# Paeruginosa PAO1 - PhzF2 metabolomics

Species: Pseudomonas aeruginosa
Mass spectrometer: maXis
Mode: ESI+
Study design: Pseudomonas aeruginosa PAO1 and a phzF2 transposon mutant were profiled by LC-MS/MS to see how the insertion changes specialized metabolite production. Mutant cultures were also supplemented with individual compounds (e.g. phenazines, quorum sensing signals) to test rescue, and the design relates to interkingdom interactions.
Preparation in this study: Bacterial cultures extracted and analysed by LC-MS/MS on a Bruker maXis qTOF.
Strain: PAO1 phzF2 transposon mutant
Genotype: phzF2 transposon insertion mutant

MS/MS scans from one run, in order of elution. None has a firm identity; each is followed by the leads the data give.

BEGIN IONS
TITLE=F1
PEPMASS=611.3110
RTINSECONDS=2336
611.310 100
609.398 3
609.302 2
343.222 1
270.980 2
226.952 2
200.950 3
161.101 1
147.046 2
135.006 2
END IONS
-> Likely siloxane background ion. A better scan would help confirm this. Confidence 0.93.

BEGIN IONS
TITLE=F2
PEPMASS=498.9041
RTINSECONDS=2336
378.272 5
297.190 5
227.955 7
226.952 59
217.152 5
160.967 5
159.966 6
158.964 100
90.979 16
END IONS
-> Likely inorganic or metal-containing ion. Confidence 0.80.

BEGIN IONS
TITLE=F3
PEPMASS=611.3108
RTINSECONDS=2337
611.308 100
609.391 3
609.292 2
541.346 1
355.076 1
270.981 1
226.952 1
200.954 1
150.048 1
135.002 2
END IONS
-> Likely siloxane background ion. A better scan would help confirm this. Confidence 0.93.

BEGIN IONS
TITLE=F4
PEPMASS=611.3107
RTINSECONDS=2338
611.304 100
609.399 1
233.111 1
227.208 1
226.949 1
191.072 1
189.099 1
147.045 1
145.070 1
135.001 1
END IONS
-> Likely siloxane background ion. A better scan would help confirm this. Confidence 0.93.

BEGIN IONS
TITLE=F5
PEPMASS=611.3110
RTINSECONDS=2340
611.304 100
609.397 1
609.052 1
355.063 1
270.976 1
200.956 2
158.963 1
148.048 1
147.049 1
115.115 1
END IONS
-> Likely siloxane background ion. A better scan would help confirm this. Confidence 0.93.

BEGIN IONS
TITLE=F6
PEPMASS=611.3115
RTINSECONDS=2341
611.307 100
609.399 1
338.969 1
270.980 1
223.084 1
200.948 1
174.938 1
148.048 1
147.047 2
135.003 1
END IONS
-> Likely siloxane background ion. A better scan would help confirm this. Confidence 0.93.

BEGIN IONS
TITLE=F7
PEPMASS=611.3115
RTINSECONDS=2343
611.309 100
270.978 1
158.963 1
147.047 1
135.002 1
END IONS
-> Likely siloxane background ion. A better scan would help confirm this. Confidence 0.93.

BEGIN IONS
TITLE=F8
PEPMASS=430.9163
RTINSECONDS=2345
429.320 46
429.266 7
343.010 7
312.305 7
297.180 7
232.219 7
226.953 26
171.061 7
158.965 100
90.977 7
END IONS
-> Likely inorganic or metal-containing ion. Confidence 0.80.

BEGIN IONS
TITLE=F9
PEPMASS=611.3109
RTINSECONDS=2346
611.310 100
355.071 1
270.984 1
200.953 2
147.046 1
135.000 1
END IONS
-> Likely siloxane background ion. A better scan would help confirm this. Confidence 0.88.

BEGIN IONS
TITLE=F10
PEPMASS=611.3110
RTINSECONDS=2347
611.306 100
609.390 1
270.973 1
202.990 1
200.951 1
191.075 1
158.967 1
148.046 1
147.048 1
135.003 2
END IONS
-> Likely siloxane background ion. A better scan would help confirm this. Confidence 0.87.

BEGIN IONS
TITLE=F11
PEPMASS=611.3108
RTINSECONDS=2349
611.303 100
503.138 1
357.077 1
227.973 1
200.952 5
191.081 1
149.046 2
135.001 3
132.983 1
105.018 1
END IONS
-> Likely siloxane background ion. A better scan would help confirm this. Confidence 0.89.

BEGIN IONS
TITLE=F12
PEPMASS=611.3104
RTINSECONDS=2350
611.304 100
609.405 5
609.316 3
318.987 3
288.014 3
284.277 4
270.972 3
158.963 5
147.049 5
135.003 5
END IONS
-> Likely siloxane background ion. A better scan would help confirm this. Confidence 0.84.

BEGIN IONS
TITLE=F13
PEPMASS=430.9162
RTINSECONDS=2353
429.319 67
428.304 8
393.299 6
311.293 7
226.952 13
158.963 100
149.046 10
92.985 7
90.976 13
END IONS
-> Likely inorganic or metal-containing ion. Confidence 0.80.

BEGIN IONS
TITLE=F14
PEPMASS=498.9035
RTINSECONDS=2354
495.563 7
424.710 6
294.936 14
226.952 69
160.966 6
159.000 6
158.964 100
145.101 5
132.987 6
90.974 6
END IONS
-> Likely inorganic or metal-containing ion. Confidence 0.80.

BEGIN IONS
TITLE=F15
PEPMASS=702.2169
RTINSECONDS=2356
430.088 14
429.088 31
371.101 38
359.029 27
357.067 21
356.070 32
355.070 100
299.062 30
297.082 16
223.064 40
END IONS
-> Likely siloxane background ion. Confidence 0.95.
